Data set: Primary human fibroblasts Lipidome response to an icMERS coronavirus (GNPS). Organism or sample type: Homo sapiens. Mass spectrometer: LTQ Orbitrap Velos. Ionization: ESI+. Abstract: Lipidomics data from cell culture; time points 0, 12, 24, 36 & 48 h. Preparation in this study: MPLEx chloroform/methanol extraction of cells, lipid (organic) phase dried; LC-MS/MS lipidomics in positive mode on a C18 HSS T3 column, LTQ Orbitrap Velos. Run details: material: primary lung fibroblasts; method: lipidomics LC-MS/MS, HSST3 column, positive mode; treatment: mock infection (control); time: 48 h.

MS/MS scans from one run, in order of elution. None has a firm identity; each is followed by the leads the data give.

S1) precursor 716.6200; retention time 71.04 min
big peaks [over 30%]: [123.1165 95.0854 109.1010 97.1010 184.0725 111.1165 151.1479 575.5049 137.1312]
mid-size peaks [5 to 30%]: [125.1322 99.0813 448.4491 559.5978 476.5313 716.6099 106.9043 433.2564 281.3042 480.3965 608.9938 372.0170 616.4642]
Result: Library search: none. Tentative formulas, best first: C45H82NO5+ (72% of fragment height). By mass alone: 151.1479 C11H19+, 137.1312 C10H17+, 125.1322 C9H17+, 123.1165 C9H15+, 111.1165 C8H15+, 109.1010 C8H13+, 97.1010 C7H13+, 95.0854 C7H11+.

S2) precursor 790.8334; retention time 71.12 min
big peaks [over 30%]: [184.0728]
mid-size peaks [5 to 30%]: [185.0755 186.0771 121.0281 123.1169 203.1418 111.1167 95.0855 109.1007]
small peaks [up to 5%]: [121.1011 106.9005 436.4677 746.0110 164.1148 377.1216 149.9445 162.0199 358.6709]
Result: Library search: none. No formula scored well. By mass alone: 123.1169 C9H15+, 111.1167 C8H15+, 109.1007 C8H13+, 95.0855 C7H11+.

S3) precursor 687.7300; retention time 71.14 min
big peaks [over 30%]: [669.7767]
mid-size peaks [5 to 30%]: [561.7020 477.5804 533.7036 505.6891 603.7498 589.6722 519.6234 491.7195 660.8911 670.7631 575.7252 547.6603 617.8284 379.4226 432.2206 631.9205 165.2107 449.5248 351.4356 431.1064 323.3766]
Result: Reads as inorganic or metal-containing ion. Confidence 0.65.

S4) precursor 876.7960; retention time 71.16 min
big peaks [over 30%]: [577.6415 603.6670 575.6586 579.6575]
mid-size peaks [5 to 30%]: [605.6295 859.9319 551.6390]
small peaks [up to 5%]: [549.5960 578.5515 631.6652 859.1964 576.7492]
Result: The ion is C55H106NO6+. This scan alone may not settle the call.

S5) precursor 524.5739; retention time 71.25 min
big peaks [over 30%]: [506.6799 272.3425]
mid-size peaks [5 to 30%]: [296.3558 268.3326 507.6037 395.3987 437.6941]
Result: The ion is C35H74NO+. This scan alone may not settle the call.

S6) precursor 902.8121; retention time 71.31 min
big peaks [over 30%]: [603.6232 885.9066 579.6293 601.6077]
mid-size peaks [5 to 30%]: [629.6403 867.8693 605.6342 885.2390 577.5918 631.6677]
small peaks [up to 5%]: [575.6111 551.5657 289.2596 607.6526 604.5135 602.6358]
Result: Best ion formula, uncertain: C57H108NO6+.

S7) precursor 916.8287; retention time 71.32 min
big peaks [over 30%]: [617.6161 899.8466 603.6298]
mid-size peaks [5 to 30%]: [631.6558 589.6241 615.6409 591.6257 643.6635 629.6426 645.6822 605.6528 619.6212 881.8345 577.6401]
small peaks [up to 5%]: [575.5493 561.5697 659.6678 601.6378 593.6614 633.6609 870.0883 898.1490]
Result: Best ion formula, uncertain: C58H110NO6+.

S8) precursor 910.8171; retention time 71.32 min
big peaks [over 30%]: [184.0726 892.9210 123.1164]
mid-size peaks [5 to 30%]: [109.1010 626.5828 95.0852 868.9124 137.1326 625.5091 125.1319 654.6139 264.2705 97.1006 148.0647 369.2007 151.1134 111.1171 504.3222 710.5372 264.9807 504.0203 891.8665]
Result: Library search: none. No formula scored well. By mass alone: 137.1326 C10H17+, 125.1319 C9H17+, 123.1164 C9H15+, 111.1171 C8H15+, 109.1010 C8H13+, 97.1006 C7H13+, 95.0852 C7H11+.

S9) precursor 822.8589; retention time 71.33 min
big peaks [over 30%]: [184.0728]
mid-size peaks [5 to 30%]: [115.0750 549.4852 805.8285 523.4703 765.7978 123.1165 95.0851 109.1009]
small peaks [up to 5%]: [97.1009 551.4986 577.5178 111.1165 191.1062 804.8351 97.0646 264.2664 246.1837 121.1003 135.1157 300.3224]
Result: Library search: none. No formula scored well. By mass alone: 123.1165 C9H15+, 109.1009 C8H13+, 95.0851 C7H11+.

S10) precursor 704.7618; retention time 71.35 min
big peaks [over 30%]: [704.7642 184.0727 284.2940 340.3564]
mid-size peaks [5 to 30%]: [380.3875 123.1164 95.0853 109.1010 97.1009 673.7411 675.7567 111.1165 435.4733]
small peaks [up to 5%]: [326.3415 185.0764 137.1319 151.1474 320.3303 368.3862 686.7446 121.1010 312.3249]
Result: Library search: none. No formula scored well. By mass alone: 151.1474 C11H19+, 137.1319 C10H17+, 123.1164 C9H15+, 121.1010 C9H13+, 111.1165 C8H15+, 109.1010 C8H13+, 97.1009 C7H13+, 95.0853 C7H11+.

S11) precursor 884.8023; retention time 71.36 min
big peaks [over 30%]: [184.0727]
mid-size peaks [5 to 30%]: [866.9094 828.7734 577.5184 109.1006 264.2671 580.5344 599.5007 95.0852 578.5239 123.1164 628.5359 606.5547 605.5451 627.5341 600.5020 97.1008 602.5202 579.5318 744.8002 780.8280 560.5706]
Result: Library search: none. No formula scored well. By mass alone: 123.1164 C9H15+, 109.1006 C8H13+, 97.1008 C7H13+, 95.0852 C7H11+.

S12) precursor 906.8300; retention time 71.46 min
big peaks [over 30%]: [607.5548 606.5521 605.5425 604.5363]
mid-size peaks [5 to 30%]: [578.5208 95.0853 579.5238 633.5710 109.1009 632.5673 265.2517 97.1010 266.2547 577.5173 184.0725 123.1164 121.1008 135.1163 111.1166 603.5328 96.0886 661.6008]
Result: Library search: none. No formula scored well. By mass alone: 135.1163 C10H15+, 123.1164 C9H15+, 121.1008 C9H13+, 111.1166 C8H15+, 109.1009 C8H13+, 97.1010 C7H13+, 95.0853 C7H11+.

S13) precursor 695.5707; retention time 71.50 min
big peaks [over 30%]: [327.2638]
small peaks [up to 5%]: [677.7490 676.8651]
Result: Likely the lipid CE 20:4 (C47H76O2, [M+Na]+). This scan alone may not settle the call. Confidence 0.75.
Peak formulas, by exact mass: 327.2638 C21H36NaO+

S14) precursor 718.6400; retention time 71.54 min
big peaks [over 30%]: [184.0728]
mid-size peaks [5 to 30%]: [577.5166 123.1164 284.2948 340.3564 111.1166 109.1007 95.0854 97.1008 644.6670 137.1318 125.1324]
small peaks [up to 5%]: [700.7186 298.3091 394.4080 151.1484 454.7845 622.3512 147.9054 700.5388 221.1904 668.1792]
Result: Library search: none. No formula scored well. By mass alone: 137.1318 C10H17+, 125.1324 C9H17+, 123.1164 C9H15+, 111.1166 C8H15+, 109.1007 C8H13+, 97.1008 C7H13+, 95.0854 C7H11+.

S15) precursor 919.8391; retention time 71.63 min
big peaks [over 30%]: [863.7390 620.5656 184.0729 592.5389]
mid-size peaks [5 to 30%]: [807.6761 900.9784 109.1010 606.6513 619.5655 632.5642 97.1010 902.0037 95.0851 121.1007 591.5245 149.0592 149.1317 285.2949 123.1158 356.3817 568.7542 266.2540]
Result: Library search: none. No formula scored well. By mass alone: 149.1317 C11H17+, 123.1158 C9H15+, 121.1007 C9H13+, 109.1010 C8H13+, 97.1010 C7H13+, 95.0851 C7H11+.
